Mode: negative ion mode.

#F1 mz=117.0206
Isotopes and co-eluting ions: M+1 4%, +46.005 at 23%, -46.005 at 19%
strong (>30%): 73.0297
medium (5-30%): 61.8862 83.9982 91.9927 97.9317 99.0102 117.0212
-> Best ion formula, uncertain: C5HN4-. Another ion of the same compound would help confirm this. tR 685 s. Energy setting: 53.

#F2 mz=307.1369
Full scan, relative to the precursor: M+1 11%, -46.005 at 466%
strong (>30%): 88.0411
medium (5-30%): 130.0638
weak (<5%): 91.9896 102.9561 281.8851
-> Best ion formula, uncertain: C9H19N6O6-. Another ion of the same compound would help confirm this. tR 676 s. Energy setting: 53.
Peaks: m/z 88.0411 C3H6NO2-

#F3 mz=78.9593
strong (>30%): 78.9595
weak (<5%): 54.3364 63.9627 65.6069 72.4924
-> Best ion formula, uncertain: O3P-. May be an in-source fragment. tR 682 s. Energy setting: 53.

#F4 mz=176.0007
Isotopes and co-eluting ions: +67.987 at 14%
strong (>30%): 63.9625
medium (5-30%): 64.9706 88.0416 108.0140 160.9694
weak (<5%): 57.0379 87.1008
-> Likely inorganic or metal-containing ion. tR 686 s. Energy setting: 53.

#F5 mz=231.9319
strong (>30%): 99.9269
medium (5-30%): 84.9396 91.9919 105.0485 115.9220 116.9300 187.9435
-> Likely inorganic or metal-containing ion. tR 688 s. Energy setting: 53.

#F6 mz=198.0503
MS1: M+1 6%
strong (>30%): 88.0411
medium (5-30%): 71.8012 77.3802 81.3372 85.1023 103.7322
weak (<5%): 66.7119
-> Best ion formula, uncertain: C5H9N3NaO4-. Another ion of the same compound would help confirm this. tR 676 s. Energy setting: 53.
Peaks: m/z 88.0411 C3H6NO2-

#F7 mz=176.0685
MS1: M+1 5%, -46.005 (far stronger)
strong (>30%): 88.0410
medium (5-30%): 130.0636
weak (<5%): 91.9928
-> Best ion formula, uncertain: C5H10N3O4-. tR 676 s. Energy setting: 53.
Peaks: m/z 88.0410 C3H6NO2- (loss of C2H4N2O2)

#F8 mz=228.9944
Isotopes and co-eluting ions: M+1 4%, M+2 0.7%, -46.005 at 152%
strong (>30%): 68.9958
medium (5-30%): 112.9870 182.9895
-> Best ion formula, uncertain: C4H3F6O4-. tR 672 s. Energy setting: 53.
Peaks: m/z 182.9895 C3HF6O2- (loss of CH2O2); m/z 68.9958 CF3-

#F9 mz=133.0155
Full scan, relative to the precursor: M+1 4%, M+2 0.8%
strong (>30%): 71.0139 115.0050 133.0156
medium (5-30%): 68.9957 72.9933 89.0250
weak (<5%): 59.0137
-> Best ion formula, uncertain: C5HN4O-. This scan alone may not settle the call. tR 685 s. Energy setting: 53.

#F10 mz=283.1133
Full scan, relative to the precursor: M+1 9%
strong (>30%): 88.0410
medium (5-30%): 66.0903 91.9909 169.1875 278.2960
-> Best ion formula, uncertain: C8H16N6NaO4-. Another ion of the same compound would help confirm this. tR 679 s. Energy setting: 53.
Peaks: m/z 88.0410 C3H6NO2-

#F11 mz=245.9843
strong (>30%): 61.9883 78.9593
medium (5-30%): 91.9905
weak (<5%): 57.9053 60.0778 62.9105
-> Candidate ion formulas, none certain: C4H9NO7PS- (77% of fragment height). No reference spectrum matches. tR 682 s. Energy setting: 53.

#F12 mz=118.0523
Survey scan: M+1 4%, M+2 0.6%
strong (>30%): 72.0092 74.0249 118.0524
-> Fragments with one fitting formula: 74.0249 C2H4NO2-, 72.0092 C2H2NO2-. Possible markers: 74.0249 (glycinate). Formula: undetermined. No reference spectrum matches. tR 688 s. Energy setting: 53.

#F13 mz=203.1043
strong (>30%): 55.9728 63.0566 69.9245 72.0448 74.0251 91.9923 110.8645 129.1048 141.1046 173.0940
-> Likely formula C8H16N2O4 ([M-H]-, ion C8H15N2O4-). tR 683 s. Energy setting: 53.

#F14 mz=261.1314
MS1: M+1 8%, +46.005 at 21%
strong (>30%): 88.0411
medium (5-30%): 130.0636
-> Best ion formula, uncertain: C8H17N6O4-. Class: Carboxylic acids and derivatives. tR 676 s. Energy setting: 53.
Peaks: m/z 88.0411 C3H6NO2-

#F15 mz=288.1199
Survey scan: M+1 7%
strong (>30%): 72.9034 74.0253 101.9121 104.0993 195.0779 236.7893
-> Best ion formula, uncertain: C11H18N3O6-. This scan alone may not settle the call. Much of the strong signal is not assigned to this ion. tR 682 s. Energy setting: 53.

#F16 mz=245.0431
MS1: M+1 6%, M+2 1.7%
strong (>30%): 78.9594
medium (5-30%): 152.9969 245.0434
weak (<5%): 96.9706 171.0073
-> Tentatively glycero-3-phospho-(1'-glycerol), O=P(O)(OCC(O)CO)OCC(O)CO (C6H15O8P, [M-H]-). tR 676 s. Energy setting: 53.
Peaks: m/z 245.0434 precursor; m/z 171.0073 C3H8O6P- (loss of C3H6O2); m/z 152.9969 C3H6O5P- (loss of C3H8O3); m/z 96.9706 H2O4P-; m/z 78.9594 O3P-
Candidates for C6H15O8P [M-H]-, with the chance of each: glycero-3-phospho-(1'-glycerol), O=P(O)(OCC(O)CO)OCC(O)CO, p=0.57; bis(1,3-dihydroxypropan-2-yl) hydrogen phosphate, O=P(O)(OC(CO)CO)OC(CO)CO, p=0.08; not listed, p=0.35

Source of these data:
Sample origin: Mus musculus
Instrument: Thermo Q Exactive Orbitrap
Study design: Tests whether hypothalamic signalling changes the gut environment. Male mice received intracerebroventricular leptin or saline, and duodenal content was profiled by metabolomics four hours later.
Run details: time: 4 h after injection; treatment: intracerebroventricular leptin; dose: 3 µg per mouse; material: duodenum intestinal content; sample source: Intestinal content
Dataset: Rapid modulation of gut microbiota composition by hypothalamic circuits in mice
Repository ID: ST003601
